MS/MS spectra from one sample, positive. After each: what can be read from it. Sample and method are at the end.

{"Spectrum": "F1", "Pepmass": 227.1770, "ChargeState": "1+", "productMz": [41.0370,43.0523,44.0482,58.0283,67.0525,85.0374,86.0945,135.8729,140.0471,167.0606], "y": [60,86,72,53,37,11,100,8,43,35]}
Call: Ion formula C12H23N2O2+; adduct and structure open. This scan alone may not settle the call. Some main peaks are unassigned, so the spectrum may be mixed. It comes off at 3.8 min.

{"Spectrum": "F2", "Pepmass": 423.1664, "ChargeState": "1+", "productMz": [155.0852,157.1003,169.1003,171.1151,197.0961,197.1335,201.0906,209.0949,211.1120,213.1264,215.1058,225.0915,225.1268,229.1223,239.1069,241.1221,243.1021,243.1366,253.1212,255.1376,257.1164,267.0999,271.1339,281.1176,283.1322,299.1273,303.1219,327.1220], "y": [49,45,32,45,34,31,33,35,100,54,30,45,89,32,41,84,34,32,53,53,84,46,39,30,63,63,47,33], "ion": ["C12H11+","C12H13+","C13H13+","C13H15+","","","C13H13O2+","C15H13O+","","C15H17O+","C14H15O2+","","C16H17O+","","","C16H17O2+","","C16H19O2+","C17H17O2+","C17H19O2+","C16H17O3+","","","","C18H19O3+","C18H19O4+","C17H19O5+","C19H19O5+ loss of C2H8O4"]}
Call: Likely formula C21H26O9 ([M+H]+, ion C21H27O9+). This scan alone may not settle the call. It comes off at 3.8 min.

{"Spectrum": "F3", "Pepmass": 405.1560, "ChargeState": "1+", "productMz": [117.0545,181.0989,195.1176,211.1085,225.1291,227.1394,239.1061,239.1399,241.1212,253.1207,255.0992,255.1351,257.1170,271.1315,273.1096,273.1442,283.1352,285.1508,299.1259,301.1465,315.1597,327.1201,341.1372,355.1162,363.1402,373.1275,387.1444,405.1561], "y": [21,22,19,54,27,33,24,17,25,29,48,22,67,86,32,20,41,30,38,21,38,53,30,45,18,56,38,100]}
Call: Tentative formulas, best first: C22H21N4O4+, score 0.09. Neutral losses: C2H2O to 363.1402, C5H8O4 to 273.1096. By mass alone: 117.0545 C5H9O3+. It comes off at 3.8 min.

{"Spectrum": "F4", "Pepmass": 405.1560, "ChargeState": "1+", "productMz": [141.0700,155.0853,169.1010,181.1003,185.0936,186.2179,197.0958,199.1103,201.0911,203.0668,209.0961,211.1112,225.1274,227.1060,229.1209,241.1241,243.1031,243.1369,245.1209,253.1214,255.1372,257.1157,267.0989,271.1335,283.1331,301.1442,327.1237,359.1479], "y": [21,43,36,46,17,17,57,28,24,20,29,60,100,36,36,35,22,18,17,22,43,48,17,33,47,23,31,17], "ion": ["","C12H11+","C13H13+","C14H13+","C13H13O+","","C14H13O+","C14H15O+","","","","C15H15O+","","C15H15O2+","C15H17O2+","","","C16H19O2+","","C17H17O2+","C17H19O2+","C16H17O3+","C17H15O3+","","","","","C20H23O6+ loss of CH2O2"]}
Call: Tentative composition C21H25O8+. This scan alone may not settle the call. It comes off at 3.8 min.

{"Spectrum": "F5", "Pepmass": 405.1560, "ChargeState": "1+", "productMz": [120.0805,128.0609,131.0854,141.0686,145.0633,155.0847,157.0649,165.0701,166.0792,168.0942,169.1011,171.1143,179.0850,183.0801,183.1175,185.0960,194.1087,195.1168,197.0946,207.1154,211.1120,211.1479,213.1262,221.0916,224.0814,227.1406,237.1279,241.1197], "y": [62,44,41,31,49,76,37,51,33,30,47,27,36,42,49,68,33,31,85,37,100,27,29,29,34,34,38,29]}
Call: By mass alone: 155.0847 C12H11+, 141.0686 C11H9+, 131.0854 C10H11+, 120.0805 C8H10N+. Commonly read as 120.0805 (phenylalanine immonium), though other structures fit. It comes off at 3.8 min.

{"Spectrum": "F6", "Pepmass": 423.1664, "ChargeState": "1+", "productMz": [171.1161,199.0753,201.0888,209.0947,211.1113,215.1047,229.0849,241.1206,243.1004,253.1215,255.1373,257.1174,269.1162,271.1315,275.1272,285.1125,299.1285,301.1450,303.1190,309.1107,317.1399,327.1229,331.1524,345.1329,363.1418,373.1274,387.1446,405.1529], "y": [23,24,27,40,26,51,54,56,25,42,46,45,25,47,24,54,100,26,25,24,41,52,45,31,95,28,28,37], "ion": ["C13H15+","","C13H13O2+","C15H13O+","C15H15O+","C14H15O2+","C14H13O3+","C16H17O2+","C15H15O3+","C17H17O2+","C17H19O2+","","C17H17O3+","C17H19O3+","C16H19O4+","","","","C17H19O5+","C19H17O4+","","","C19H23O5+ loss of C2H4O4","C19H21O6+ loss of C2H6O3","C19H23O7+ loss of C2H4O2","C20H21O7+ loss of CH6O2","","C21H25O8+ loss of H2O"]}
Call: Likely formula C21H26O9 ([M+H]+, ion C21H27O9+). It comes off at 3.8 min.

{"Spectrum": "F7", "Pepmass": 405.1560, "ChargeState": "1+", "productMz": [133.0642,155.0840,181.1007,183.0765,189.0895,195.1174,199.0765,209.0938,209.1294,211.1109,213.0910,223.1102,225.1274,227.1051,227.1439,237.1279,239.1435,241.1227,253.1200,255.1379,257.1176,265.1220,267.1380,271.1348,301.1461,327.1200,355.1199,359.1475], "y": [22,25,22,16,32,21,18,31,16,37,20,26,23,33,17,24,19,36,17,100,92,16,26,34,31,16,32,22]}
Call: Tentative composition C21H25O8+. This scan alone may not settle the call. It comes off at 3.9 min.

{"Spectrum": "F8", "Pepmass": 294.1616, "ChargeState": "1+", "productMz": [137.0575,182.0901,189.0207,189.0531,194.0950,197.1067,221.1051,223.1219,224.0810,224.1733,235.0227,248.1396,251.0710,277.1217,294.1588], "y": [4,3,9,4,7,14,5,100,2,4,1,4,2,3,84], "ion": ["","","","","C14H12N+","C13H13N2+ loss of C5H7NO","C15H13N2+ loss of C3H7NO","C15H15N2+ loss of C3H5NO","","","","","","","C18H20N3O+ precursor"]}
Call: Tentative composition C18H20N3O+. May be an in-source fragment. It comes off at 3.9 min.

{"Spectrum": "F9", "Pepmass": 294.1616, "ChargeState": "1+", "productMz": [69.0682,180.0784,192.0816,197.1066,208.0763,208.0971,208.1608,209.0786,221.1063,221.9133,223.1225,223.1662,223.7819,224.1952,230.2170,234.0876,244.1450,248.0922,251.1173,294.1603], "y": [9,9,18,41,18,10,3,4,17,5,100,1,1,3,2,6,4,2,6,33], "ion": ["","C13H10N+","","C13H13N2+ loss of C5H7NO","","","","","C15H13N2+ loss of C3H7NO","","C15H15N2+ loss of C3H5NO","","","","","","","","C16H15N2O+ loss of C2H5N","C18H20N3O+ precursor"]}
Call: Tentative composition C18H20N3O+. May be an in-source fragment. It comes off at 3.9 min.

{"Spectrum": "F10", "Pepmass": 235.0978, "ChargeState": "1+", "productMz": [94.0377,117.0694,123.0413,127.0536,127.0701,129.0699,133.0992,145.0631,149.0579,157.0651,158.0719,158.2022,159.0789,161.0958,175.0783,177.0952,184.9852,185.0591,186.0668,187.0724,189.0531,189.0901,198.9818,202.0609,215.0223,217.0856,235.0985], "y": [8,6,3,11,2,20,16,12,17,50,45,3,7,28,4,3,5,51,5,23,8,42,6,14,8,100,9], "ion": ["","C9H9+","","C10H7+","","C10H9+","C10H13+","C10H9O+ loss of C3H6O3","C9H9O2+ loss of C4H6O2","","C11H10O+•","","C11H11O+ loss of C2H4O3","C11H13O+ loss of C2H2O3","","","","C12H9O2+ loss of CH6O2","","","C11H9O3+ loss of C2H6O","C12H13O2+ loss of CH2O2","","C12H10O3+•","","C13H13O3+ loss of H2O",""]}
Call: Likely formula C13H14O4 ([M+H]+, ion C13H15O4+). It comes off at 3.9 min.

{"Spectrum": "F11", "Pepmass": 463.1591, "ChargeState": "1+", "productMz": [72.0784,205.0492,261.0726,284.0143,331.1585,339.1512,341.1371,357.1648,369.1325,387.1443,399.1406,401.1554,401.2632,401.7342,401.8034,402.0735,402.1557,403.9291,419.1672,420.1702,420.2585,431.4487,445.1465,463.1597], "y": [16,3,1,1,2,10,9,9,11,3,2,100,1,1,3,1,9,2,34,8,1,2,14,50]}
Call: Tentative formulas, best first: C22H22F3N4O4+, score 0.27. It comes off at 3.9 min.

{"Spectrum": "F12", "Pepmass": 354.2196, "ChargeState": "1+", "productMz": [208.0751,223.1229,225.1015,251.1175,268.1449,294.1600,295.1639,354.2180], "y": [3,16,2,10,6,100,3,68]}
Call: Tentative formulas, best first: C21H28N3O2+, score 0.74. If right, neutral C21H27N3O2, [M+H]+. It comes off at 3.9 min.

{"Spectrum": "F13", "Pepmass": 354.2196, "ChargeState": "1+", "productMz": [43.0531,44.0484,45.0327,69.0683,129.0709,153.0685,154.0650,165.0672,167.0724,168.0808,180.0804,181.0875,182.0956,190.0644,191.0731,192.0793,193.0889,194.0958,197.1068,206.0961,207.0676,207.0905,208.0755,208.0986,221.1067,222.1126,223.1224,225.1020], "y": [2,15,27,6,2,3,6,3,6,3,32,2,6,7,14,33,3,8,13,4,24,19,100,28,37,4,67,4], "ion": ["","C2H6N+","C2H5O+","","","","","","","","C13H10N+","","C13H12N+","C14H8N+","","C14H10N+","","C14H12N+","C13H13N2+","C15H12N+","C14H9NO+•","C14H11N2+","","C14H12N2+•","C15H13N2+","","C15H15N2+","C14H13N2O+"]}
Call: Likely formula C21H27N3O2 ([M+H]+, ion C21H28N3O2+). Likely class: Ergoline and derivatives. It comes off at 3.9 min.
Structure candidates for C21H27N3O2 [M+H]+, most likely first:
  0.14 CC(C)C(CO)NC(=O)C1C=C2c3cccc4[nH]cc(c34)CC2N(C)C1 (in silico)
  0.03 CC(O)CC(C)NC(=O)C1C=C2c3cccc4[nH]cc(c34)CC2N(C)C1 (in silico)
  0.83 something else

{"Spectrum": "F14", "Pepmass": 278.0939, "ChargeState": "1+", "productMz": [56.9634,65.0378,77.0375,93.0330,102.0335,104.0472,105.0329,115.0526,120.0441,121.0276,129.0433,130.0271,131.0597,132.0429,134.9071,146.0223,148.0572,152.0634,166.0657,192.0676,205.0768,206.0575,221.0709,233.0734,234.0774,247.9784,249.0631,260.0572], "y": [10,18,72,14,33,12,21,7,13,25,22,87,36,35,7,9,12,9,6,20,17,9,18,38,19,6,100,13], "ion": ["","C5H5+","C6H5+","C6H5O+","C7H4N+","","C7H5O+","C9H7+","C7H6NO+","C7H5O2+","C8H5N2+","","C8H7N2+","C8H6NO+","","","","","","C13H8N2+•","","C14H8NO+ loss of C2H4N2O","","","","","C15H9N2O2+ loss of CH3N",""]}
Call: Tentatively Sclerotigenin, O=c1c2ccccc2nc2n1-c1ccccc1C(O)=NC2 (C16H11N3O2, [M+H]+). Likely class: Pyrimidodiazepines. It comes off at 3.9 min.
Structure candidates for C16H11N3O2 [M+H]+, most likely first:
  0.67 Sclerotigenin, O=c1c2ccccc2nc2n1-c1ccccc1C(O)=NC2
  0.07 Raistrickin, O=c1c2ccccc2nc2n1CC(O)=Nc1ccccc1-2
  0.26 something else

{"Spectrum": "F15", "Pepmass": 423.1664, "ChargeState": "1+", "productMz": [95.0462,123.0446,129.0683,155.0841,156.0884,157.1001,171.0775,181.0989,183.1180,199.1112,211.1122,213.1264,217.0851,225.1255,227.1410,241.1245,243.1368,249.0919,253.1215,255.1377,257.1166,267.0999,269.1136,271.1331,283.1318,299.1254,303.1190,391.1304], "y": [44,17,39,83,29,43,20,39,19,45,100,37,20,56,31,19,21,18,19,69,42,42,28,62,55,32,22,22], "ion": ["","","C10H9+","C12H11+","","C12H13+","","C14H13+","","C14H15O+","","C15H17O+","C13H13O3+","C16H17O+","C16H19O+","","C16H19O2+","","C17H17O2+","C17H19O2+","C16H17O3+","","C17H17O3+","","C18H19O3+","C18H19O4+","C17H19O5+",""]}
Call: Tentative composition C21H27O9+. It comes off at 3.9 min.

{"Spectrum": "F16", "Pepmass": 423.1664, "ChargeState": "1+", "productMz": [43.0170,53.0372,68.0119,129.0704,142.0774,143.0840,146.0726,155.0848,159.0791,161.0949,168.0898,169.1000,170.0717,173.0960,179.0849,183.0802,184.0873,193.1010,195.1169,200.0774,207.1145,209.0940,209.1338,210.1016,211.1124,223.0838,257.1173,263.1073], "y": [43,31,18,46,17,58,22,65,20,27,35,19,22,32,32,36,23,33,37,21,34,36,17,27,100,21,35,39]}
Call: Ion formula C21H27O9+; adduct and structure open. This scan alone may not settle the call. It comes off at 3.9 min.

{"Spectrum": "F17", "Pepmass": 283.2757, "ChargeState": "1+", "productMz": [44.0483,55.0529,56.0489,57.0678,58.0637,69.0681,71.0492,71.0843,72.0432,74.0581,82.0649,83.0729,92.0493,97.0272,97.0750,97.1004,114.1265,120.0423,127.9778,128.1420,136.0134,140.1405,210.2189], "y": [18,100,4,16,13,9,1,8,4,10,12,8,6,4,4,6,5,3,5,16,7,2,5], "ion": ["C2H6N+","C4H7+","","","C3H8N+","","","C5H11+","C3H6NO+","","C5H8N+","","C6H6N+","","","C7H13+","C7H16N+","","","C8H18N+","","","C14H28N+ loss of C3H7NO"]}
Call: Likely formula C17H34N2O ([M+H]+, ion C17H35N2O+). It comes off at 3.9 min.

{"Spectrum": "F18", "Pepmass": 278.0939, "ChargeState": "1+", "productMz": [105.0330,120.0425,144.0783,149.0192,171.1142,193.0471,221.2702,222.0729,233.0439,233.0689,249.0646,250.0991,252.9334,260.2484,261.0616,278.0917], "y": [23,10,8,3,3,15,3,6,10,9,100,21,1,7,8,98], "ion": ["C7H5O+","C7H6NO+","","","","","","","","C15H9N2O+ loss of CH3NO","C15H9N2O2+ loss of CH3N","","","","","C16H12N3O2+ precursor"]}
Call: Tentatively Sclerotigenin, O=c1c2ccccc2nc2n1-c1ccccc1C(O)=NC2 (C16H11N3O2, [M+H]+). It comes off at 3.9 min.
Structure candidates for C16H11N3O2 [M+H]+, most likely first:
  0.59 Sclerotigenin, O=c1c2ccccc2nc2n1-c1ccccc1C(O)=NC2
  0.41 something else

{"Spectrum": "F19", "Pepmass": 278.0939, "ChargeState": "1+", "productMz": [69.0678,77.0376,93.0337,102.0334,105.0326,105.0790,120.0541,130.0280,130.0726,132.0443,139.0366,142.0506,146.0223,147.0549,149.9066,163.0069,165.0562,197.0278,203.0576,205.0752,221.0704,233.0688,233.1205,233.2474,235.0879,249.0659,249.2792], "y": [17,26,1,12,62,1,9,100,1,4,5,7,28,19,3,2,10,5,12,2,15,31,4,3,2,31,2], "ion": ["","C6H5+","","C7H4N+","C7H5O+","","C6H6N3+","","","","","","","C8H7N2O+","","","C12H7N+•","","","","C14H9N2O+ loss of C2H3NO","C15H9N2O+ loss of CH3NO","","","","",""]}
Call: Likely formula C16H11N3O2 ([M+H]+, ion C16H12N3O2+). It comes off at 3.9 min.
Structure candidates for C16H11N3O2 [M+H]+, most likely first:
  0.39 Sclerotigenin, O=c1c2ccccc2nc2n1-c1ccccc1C(O)=NC2
  0.10 Raistrickin, O=c1c2ccccc2nc2n1CC(O)=Nc1ccccc1-2
  0.51 something else

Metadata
Source: Aspergillus parvulus
Acquired on: 6545 Q-TOF LC/MS
Medium: potato dextrose agar
Setting: agar plate screening
Strain: IBT 22039
Title: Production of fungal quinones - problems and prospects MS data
